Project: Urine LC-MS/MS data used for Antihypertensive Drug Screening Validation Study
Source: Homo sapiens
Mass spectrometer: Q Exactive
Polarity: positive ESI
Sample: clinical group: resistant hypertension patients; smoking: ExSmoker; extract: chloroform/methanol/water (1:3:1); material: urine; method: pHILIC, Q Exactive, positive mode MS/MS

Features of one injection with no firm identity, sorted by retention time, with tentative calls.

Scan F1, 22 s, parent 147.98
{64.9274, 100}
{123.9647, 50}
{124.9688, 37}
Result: Reads as inorganic or metal-containing ion.

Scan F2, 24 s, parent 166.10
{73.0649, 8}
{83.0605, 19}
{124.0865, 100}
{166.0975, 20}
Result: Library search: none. Formula: undetermined. By mass alone: 73.0649 C4H9O+.

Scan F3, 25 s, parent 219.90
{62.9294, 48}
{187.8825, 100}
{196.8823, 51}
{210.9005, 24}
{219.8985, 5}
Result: Reads as inorganic or metal-containing ion.

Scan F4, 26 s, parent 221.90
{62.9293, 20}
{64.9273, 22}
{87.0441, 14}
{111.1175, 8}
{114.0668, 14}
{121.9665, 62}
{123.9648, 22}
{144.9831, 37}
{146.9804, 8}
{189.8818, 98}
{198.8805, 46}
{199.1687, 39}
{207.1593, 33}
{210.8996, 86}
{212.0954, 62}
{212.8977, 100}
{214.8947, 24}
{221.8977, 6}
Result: Reads as inorganic or metal-containing ion.

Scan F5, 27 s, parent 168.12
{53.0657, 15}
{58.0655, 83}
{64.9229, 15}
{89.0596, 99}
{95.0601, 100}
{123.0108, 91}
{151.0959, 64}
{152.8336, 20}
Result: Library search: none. Formula: undetermined.

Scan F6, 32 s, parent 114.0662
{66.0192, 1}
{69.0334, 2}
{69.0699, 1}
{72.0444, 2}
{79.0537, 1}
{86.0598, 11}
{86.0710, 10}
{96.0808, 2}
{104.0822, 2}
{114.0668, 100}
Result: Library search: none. Formula: undetermined. By mass alone: 86.0710 C3H8N3+, 86.0598 C4H8NO+, 72.0444 C3H6NO+, 69.0699 C5H9+, 69.0334 C4H5O+.

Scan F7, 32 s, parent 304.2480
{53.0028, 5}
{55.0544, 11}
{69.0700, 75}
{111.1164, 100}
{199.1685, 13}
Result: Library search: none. Formula: undetermined. By mass alone: 111.1164 C8H15+, 69.0700 C5H9+, 55.0544 C4H7+.

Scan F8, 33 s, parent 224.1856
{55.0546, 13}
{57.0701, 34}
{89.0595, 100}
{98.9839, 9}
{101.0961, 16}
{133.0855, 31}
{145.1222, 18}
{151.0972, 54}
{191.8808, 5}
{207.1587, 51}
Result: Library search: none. Formula: undetermined.

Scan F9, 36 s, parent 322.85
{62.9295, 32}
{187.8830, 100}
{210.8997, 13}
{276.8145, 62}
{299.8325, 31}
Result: Reads as inorganic or metal-containing ion.

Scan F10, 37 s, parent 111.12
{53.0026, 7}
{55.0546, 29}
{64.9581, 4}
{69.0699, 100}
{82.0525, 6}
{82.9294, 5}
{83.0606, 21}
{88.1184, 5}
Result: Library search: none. Formula: undetermined.

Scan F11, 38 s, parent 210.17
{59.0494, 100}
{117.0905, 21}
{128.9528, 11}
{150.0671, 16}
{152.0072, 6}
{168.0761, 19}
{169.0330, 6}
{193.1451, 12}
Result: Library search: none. Formula: undetermined.

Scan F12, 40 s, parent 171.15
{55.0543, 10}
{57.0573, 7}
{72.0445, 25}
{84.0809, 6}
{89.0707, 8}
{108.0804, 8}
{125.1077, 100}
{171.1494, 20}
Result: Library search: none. Formula: undetermined. By mass alone: 125.1077 C7H13N2+, 89.0707 C3H9N2O+, 84.0809 C5H10N+, 72.0445 C3H6NO+, 55.0543 C4H7+.

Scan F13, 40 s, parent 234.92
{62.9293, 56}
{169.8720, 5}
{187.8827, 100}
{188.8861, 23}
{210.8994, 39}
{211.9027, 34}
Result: Reads as inorganic or metal-containing ion.

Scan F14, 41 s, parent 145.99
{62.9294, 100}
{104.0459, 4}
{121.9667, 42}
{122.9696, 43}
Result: Reads as inorganic or metal-containing ion.

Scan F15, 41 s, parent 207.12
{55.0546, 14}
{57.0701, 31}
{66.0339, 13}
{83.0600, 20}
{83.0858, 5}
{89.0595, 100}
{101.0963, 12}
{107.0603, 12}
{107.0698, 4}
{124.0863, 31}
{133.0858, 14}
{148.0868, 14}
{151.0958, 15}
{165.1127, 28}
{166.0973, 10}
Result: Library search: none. Formula: undetermined. By mass alone: 133.0858 C6H13O3+, 83.0600 C4H7N2+, 66.0339 C4H4N+, 57.0701 C4H9+, 55.0546 C4H7+.

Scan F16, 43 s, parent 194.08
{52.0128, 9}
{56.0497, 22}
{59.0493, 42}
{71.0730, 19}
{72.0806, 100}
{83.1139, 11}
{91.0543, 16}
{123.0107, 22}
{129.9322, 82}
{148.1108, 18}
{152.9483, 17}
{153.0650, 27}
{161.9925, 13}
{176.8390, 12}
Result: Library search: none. Formula: undetermined. By mass alone: 91.0543 C7H7+, 72.0806 C4H10N+, 59.0493 C3H7O+, 56.0497 C3H6N+. Often a marker: 91.0543 (benzyl or tropylium); isomers are possible.

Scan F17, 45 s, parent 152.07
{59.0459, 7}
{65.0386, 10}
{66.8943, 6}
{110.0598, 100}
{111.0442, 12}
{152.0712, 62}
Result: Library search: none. Formula: undetermined. By mass alone: 111.0442 C6H7O2+, 110.0598 C6H8NO+, 65.0386 C5H5+.

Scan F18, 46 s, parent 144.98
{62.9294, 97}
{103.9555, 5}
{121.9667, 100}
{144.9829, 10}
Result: Reads as inorganic or metal-containing ion.

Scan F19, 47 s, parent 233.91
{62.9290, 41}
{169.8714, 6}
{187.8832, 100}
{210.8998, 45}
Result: Reads as inorganic or metal-containing ion.

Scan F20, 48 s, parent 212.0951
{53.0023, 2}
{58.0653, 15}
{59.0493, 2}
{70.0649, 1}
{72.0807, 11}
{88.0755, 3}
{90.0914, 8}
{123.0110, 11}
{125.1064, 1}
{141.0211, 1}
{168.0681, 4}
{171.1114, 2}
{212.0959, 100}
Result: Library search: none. Formula: undetermined. By mass alone: 90.0914 C4H12NO+, 88.0755 C4H10NO+, 72.0807 C4H10N+, 70.0649 C4H8N+, 59.0493 C3H7O+, 58.0653 C3H8N+.

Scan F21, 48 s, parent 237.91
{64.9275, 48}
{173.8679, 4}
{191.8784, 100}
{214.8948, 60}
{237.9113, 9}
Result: Reads as inorganic or metal-containing ion.

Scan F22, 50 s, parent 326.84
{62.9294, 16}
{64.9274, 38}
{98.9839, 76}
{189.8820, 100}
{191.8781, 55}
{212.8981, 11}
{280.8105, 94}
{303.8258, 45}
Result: Reads as inorganic or metal-containing ion.

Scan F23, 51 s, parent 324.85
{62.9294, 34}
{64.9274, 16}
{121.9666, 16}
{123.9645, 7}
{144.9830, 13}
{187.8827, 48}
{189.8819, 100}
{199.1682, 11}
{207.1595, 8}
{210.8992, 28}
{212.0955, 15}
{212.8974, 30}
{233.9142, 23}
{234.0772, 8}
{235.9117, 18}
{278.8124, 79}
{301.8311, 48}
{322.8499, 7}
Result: Reads as inorganic or metal-containing ion.

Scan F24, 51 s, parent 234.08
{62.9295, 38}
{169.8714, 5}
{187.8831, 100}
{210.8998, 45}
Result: Reads as inorganic or metal-containing ion.

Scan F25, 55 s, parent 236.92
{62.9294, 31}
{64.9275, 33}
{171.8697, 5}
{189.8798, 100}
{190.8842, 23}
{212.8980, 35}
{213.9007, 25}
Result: Reads as inorganic or metal-containing ion.
